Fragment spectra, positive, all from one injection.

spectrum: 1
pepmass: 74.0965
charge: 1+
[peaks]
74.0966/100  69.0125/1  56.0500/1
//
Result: Ion formula probably C4H12N+. tR 7.1 min. Energy setting: 57.

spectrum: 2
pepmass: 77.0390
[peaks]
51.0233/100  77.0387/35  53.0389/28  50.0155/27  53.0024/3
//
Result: Tentatively Phenol, Oc1ccccc1 (C6H6O, [M+H-H2O]+). tR 7.1 min. Energy setting: 57.
Possible structures for C6H6O [M+H-H2O]+ (probability): Phenol, Oc1ccccc1 (0.66) | other (0.34)
Peak formulas, by exact mass: 77.0387 C6H5+ (precursor) | 51.0233 C4H3+ (C2H2 lost) | 50.0155 C4H2+•

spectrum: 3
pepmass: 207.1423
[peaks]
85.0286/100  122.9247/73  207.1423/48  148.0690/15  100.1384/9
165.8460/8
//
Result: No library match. No confident formula. The spectrum may be mixed. tR 7.1 min. Energy setting: 57.

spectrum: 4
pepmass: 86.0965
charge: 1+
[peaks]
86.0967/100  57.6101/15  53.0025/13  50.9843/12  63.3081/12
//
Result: Ion formula C5H12N+; adduct and structure open. This scan alone may not settle the call. tR 7.0 min. Energy setting: 57.

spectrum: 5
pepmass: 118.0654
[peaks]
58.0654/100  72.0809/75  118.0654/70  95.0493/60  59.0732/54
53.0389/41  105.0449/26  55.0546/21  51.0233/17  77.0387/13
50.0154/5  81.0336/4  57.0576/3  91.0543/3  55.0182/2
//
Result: Ion formula C8H8N+; adduct and structure open. The spectrum may be mixed. tR 7.2 min. Energy setting: 57.

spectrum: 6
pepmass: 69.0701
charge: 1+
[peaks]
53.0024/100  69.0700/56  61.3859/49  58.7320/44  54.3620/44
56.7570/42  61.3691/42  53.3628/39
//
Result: Ion formula C5H9+; adduct and structure open. This ion alone may not settle the call. tR 7.2 min. Energy setting: 57.

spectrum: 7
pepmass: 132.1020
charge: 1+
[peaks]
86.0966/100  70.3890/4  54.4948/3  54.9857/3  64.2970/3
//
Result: C6H14NO2+; most likely C6H13NO2 as [M+H]+. No structure assigned. Class: Carboxylic acids and derivatives. This scan alone may not settle the call. tR 7.0 min. Energy setting: 57.
Possible structures for C6H13NO2 [M+H]+ (probability): Isoleucine, CCC(C)C(N)C(=O)O (0.48) | Leucine, CC(C)CC(N)C(=O)O (0.08) | Norleucine, CCCCC(N)C(=O)O (0.03) | other (0.41)
Peak formulas, by exact mass: 86.0966 C5H12N+ (CH2O2 lost)

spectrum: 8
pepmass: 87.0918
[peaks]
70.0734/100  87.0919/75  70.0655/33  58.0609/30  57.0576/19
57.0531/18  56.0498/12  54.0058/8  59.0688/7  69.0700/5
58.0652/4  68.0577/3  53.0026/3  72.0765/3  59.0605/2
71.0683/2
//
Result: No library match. No confident formula. Mass differences fit NH3 to 70.0655. Fragments with one fitting formula: 70.0655 C4H8N+, 56.0498 C3H6N+. Commonly read as 70.0655 (proline immonium), though other structures fit. The spectrum may be mixed. tR 7.1 min. Energy setting: 57.

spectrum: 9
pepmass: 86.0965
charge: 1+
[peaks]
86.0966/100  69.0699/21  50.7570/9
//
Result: Ion formula C5H12N+; adduct and structure open. Possibly formed in the source. tR 7.1 min. Energy setting: 57.
Peak formulas, by exact mass: 86.0966 C5H12N+ (precursor) | 69.0699 C5H9+ (NH3 lost)

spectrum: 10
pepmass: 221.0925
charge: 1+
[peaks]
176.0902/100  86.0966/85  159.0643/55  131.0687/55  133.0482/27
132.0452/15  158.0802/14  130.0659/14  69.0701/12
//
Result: Ion formula C11H13N2O3+; adduct and structure open. This scan alone may not settle the call. Some main peaks are unassigned, so the spectrum may be mixed. tR 7.1 min. Energy setting: 57.

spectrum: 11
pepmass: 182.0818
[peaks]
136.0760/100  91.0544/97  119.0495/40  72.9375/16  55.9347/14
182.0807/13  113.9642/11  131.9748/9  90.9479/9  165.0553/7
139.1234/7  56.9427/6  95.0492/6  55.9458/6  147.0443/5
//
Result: [M+H]+ of C9H11NO3; probably Tyrosine, NC(Cc1ccc(O)cc1)C(=O)O or a near isomer. Class: Carboxylic acids and derivatives. tR 7.1 min. Energy setting: 57.
Possible structures for C9H11NO3 [M+H]+ (probability): Tyrosine, NC(Cc1ccc(O)cc1)C(=O)O (0.07) | o-Tyrosine, NC(Cc1ccccc1O)C(=O)O (0.04) | other (0.89)
Peak formulas, by exact mass: 182.0807 C9H12NO3+ (precursor) | 165.0553 C9H9O3+ (NH3 lost) | 147.0443 C9H7O2+ (H2O + NH3 lost) | 136.0760 C8H10NO+ (CH2O2 lost) | 119.0495 C8H7O+ (CH5NO2 lost) | 95.0492 C6H7O+ (C3H5NO2 lost) | 91.0544 C7H7+ (C2H5NO3 lost)

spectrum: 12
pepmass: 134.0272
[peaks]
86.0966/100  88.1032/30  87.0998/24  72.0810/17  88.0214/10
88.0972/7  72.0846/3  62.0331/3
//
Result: Ion formula C4H8NO2S+; adduct and structure open. Some main peaks are unassigned, so the spectrum may be mixed. The spectrum may be mixed. tR 7.0 min. Energy setting: 57.

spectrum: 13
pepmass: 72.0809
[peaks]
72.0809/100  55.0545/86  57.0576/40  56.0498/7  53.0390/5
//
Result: C4H10N+; most likely C4H9N as [M+H]+. No structure assigned. tR 7.1 min. Energy setting: 57.
Possible structures (probability): Pyrrolidine, C1CCNC1 as [M+H]+ (0.42) | 1-amino-2-methylpropan-2-ol, CC(C)(O)CN as [M+H-H2O]+ (0.05) | other (0.53)
Peak formulas, by exact mass: 72.0809 C4H10N+ (precursor) | 56.0498 C3H6N+ (CH4 lost) | 55.0545 C4H7+ (NH3 lost)

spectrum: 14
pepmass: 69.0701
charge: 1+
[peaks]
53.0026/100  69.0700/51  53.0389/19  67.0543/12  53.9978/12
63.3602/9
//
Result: Ion formula probably C5H9+. tR 7.1 min. Energy setting: 57.

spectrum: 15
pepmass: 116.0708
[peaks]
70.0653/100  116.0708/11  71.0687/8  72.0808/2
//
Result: C5H10NO2+; most likely C5H9NO2 as [M+H]+. No structure assigned. Class: Carboxylic acids and derivatives. tR 7.2 min. Energy setting: 57.
Possible structures for C5H9NO2 [M+H]+ (probability): Proline, O=C(O)C1CCCN1 (0.32) | 2-amino-3-methylbut-3-enoic acid, C=C(C)C(N)C(=O)O (0.04) | Allylglycine, C=CCC(N)C(=O)O (0.03) | other (0.61)
Peak formulas, by exact mass: 116.0708 C5H10NO2+ (precursor) | 70.0653 C4H8N+ (CH2O2 lost)

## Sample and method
Organism listed for the study: Eggerthella lenta
Acquired on: Thermo Q Exactive HF hybrid Orbitrap
Sample metadata: material: Bacterial culture supernatant; chromatography: HILIC; ACQUITY UPLC BEH Amide (150 x 2.1mm,1.7um)
Study: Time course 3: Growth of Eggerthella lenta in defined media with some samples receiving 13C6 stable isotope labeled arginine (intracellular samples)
